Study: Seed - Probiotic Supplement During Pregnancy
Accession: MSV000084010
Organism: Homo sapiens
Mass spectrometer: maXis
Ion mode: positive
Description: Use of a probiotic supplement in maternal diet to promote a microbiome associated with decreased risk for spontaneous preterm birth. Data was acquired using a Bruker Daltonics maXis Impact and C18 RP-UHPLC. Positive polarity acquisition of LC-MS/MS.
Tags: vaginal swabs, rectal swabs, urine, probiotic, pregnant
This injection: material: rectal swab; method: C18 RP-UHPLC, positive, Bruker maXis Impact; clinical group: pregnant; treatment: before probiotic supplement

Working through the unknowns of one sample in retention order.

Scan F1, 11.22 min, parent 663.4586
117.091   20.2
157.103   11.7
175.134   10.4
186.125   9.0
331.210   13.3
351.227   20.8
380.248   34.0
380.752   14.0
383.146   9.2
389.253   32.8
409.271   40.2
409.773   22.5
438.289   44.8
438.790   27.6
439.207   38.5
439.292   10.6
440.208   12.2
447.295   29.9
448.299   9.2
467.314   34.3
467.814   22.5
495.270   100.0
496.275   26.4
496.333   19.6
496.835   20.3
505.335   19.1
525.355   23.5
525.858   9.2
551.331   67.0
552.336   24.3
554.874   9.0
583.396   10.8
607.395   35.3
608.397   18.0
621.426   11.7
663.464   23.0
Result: [M+H]+ of C42H63O4P; probably Tris(2,4-di-tert-butylphenyl)phosphate, CC(C)(C)c1ccc(OP(=O)(Oc2ccc(C(C)(C)C)cc2C(C)(C)C)Oc2ccc(C(C)(C)C)cc2C(C)(C)C)c(C(C)(C)C)c1 or a near isomer. Confidence 0.86.
Assigned peaks: 607.395 C38H56O4P+ (C4H8 lost) | 583.396 C36H56O4P+ (C6H8 lost) | 551.331 C34H48O4P+ | 525.355 C33H50O3P+ | 495.270 C30H40O4P+ | 439.207 C26H32O4P+
Structure candidates for C42H63O4P [M+H]+, most likely first: Tris(2,4-di-tert-butylphenyl)phosphate, CC(C)(C)c1ccc(OP(=O)(Oc2ccc(C(C)(C)C)cc2C(C)(C)C)Oc2ccc(C(C)(C)C)cc2C(C)(C)C)c(C(C)(C)C)c1 (48%) | tris(2,6-ditert-butylphenyl) phosphate, CC(C)(C)c1cccc(C(C)(C)C)c1OP(=O)(Oc1c(C(C)(C)C)cccc1C(C)(C)C)Oc1c(C(C)(C)C)cccc1C(C)(C)C (4%) | tris(3,5-ditert-butylphenyl) phosphate, CC(C)(C)c1cc(OP(=O)(Oc2cc(C(C)(C)C)cc(C(C)(C)C)c2)Oc2cc(C(C)(C)C)cc(C(C)(C)C)c2)cc(C(C)(C)C)c1 (3%) | none of these (45%)

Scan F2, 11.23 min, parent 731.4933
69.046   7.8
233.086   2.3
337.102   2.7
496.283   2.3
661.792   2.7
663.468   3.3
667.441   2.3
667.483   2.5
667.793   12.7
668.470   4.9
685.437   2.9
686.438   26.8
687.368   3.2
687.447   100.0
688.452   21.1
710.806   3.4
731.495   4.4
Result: Precursor loses C2H7N to 686.438. Small ions: 69.046 C3H5N2+. No confident formula. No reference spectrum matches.

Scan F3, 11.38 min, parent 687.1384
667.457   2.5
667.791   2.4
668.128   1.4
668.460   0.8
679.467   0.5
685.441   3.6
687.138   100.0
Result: Reads as inorganic or metal-containing ion. A better scan would help confirm this. Confidence 0.69.

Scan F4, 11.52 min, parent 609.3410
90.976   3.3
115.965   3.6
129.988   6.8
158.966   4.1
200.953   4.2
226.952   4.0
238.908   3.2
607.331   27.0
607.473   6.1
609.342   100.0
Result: Ion formula probably C34H50NaO8+. A better scan would help confirm this.

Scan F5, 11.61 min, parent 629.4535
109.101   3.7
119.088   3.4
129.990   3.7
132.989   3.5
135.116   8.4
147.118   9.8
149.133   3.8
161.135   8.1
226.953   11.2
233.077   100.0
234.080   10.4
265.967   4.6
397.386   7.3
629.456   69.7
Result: Ion formula probably C40H62NaO4+. Confidence 0.50.
Assigned peaks: 629.456 C40H62NaO4+ precursor | 397.386 C29H49+ | 233.077 C11H14NaO4+ | 147.118 C11H15+
Structure candidates for C40H62O4 [M+Na]+, most likely first: CCC(CCC(C)C1CCC2C3CC=C4CC(OC(=O)CCc5ccc(OC)c(OC)c5)CCC4(C)C3CCC12C)C(C)C (in silico) (17%) | none of these (83%)

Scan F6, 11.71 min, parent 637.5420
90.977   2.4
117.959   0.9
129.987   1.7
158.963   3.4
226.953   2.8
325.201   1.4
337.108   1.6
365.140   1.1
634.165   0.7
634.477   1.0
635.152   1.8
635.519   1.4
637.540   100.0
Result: Reads as inorganic or metal-containing ion. A better scan would help confirm this. Confidence 0.72.

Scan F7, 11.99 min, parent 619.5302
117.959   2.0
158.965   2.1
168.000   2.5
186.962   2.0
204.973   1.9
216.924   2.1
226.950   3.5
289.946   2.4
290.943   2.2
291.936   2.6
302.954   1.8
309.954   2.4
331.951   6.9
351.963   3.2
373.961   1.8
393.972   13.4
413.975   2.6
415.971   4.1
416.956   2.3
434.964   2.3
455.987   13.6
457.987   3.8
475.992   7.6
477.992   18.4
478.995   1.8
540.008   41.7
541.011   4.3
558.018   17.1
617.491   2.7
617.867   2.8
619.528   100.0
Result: Ion formula probably C39H71O5+.

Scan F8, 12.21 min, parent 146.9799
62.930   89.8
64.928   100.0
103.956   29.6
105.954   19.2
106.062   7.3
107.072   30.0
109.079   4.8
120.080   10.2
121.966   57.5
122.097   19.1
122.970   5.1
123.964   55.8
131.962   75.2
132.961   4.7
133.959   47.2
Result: Reads as inorganic or metal-containing ion. Confidence 0.80.

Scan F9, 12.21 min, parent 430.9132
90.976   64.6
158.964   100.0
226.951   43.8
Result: Reads as inorganic or metal-containing ion. Confidence 0.80.

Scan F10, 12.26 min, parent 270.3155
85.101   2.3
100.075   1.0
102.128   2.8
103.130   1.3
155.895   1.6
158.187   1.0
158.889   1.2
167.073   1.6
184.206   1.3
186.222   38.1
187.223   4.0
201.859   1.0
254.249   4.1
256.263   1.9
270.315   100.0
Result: Ion formula C18H40N+; adduct and structure open. A better scan would help confirm this. Confidence 0.96.
Assigned peaks: 270.315 C18H40N+ precursor | 186.222 C12H28N+ (C6H12 lost) | 102.128 C6H16N+ | 85.101 C6H13+

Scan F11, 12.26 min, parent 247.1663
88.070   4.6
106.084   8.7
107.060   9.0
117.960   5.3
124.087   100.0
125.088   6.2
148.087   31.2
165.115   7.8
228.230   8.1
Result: Ion formula probably C12H19N6+. Confidence 0.74.
Assigned peaks: 165.115 C8H13N4+ (C4H6N2 lost) | 148.087 C8H10N3+ (C4H9N3 lost) | 124.087 C6H10N3+ | 107.060 C6H7N2+

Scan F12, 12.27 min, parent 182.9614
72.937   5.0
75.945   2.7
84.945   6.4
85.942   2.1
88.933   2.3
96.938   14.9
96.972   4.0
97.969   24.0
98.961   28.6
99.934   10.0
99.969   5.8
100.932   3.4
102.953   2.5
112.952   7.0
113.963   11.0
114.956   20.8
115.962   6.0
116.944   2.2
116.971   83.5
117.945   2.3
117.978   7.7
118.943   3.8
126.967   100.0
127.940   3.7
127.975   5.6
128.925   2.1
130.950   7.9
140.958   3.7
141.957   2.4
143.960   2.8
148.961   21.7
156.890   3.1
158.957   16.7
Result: Reads as inorganic or metal-containing ion. Confidence 0.80.

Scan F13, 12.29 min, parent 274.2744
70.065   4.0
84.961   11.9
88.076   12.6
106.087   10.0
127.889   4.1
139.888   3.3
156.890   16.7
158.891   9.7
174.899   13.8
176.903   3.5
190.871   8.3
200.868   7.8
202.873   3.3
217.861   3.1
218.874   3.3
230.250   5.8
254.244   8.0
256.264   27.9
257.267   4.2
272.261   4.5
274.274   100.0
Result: Ion formula C16H36NO2+; adduct and structure open.

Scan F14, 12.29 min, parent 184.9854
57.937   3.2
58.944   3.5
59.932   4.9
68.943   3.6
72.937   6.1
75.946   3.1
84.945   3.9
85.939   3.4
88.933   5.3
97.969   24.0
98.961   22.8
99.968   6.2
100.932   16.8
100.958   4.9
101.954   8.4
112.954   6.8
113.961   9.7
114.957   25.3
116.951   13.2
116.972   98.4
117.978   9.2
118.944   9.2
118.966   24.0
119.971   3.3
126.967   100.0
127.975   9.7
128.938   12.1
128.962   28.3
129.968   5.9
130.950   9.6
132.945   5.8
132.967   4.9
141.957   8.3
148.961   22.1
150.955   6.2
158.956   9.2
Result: Reads as inorganic or metal-containing ion. Confidence 0.80.

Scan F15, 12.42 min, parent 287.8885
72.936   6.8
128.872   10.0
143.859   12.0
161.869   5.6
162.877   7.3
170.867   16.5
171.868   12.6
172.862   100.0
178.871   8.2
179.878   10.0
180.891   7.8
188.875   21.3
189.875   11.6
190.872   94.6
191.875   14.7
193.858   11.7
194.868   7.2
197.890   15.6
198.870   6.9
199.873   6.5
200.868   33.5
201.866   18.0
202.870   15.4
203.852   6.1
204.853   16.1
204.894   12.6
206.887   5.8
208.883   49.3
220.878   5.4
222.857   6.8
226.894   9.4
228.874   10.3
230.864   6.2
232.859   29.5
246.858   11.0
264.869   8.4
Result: Reads as inorganic or metal-containing ion. Confidence 0.80.

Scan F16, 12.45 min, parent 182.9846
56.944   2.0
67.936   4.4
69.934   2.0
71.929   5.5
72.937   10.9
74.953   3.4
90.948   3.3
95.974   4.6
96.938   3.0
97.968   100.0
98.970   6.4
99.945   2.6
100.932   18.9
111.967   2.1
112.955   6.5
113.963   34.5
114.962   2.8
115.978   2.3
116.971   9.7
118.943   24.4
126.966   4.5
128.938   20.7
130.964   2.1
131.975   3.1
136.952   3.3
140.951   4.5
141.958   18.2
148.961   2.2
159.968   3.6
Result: Reads as inorganic or metal-containing ion. Confidence 0.80.
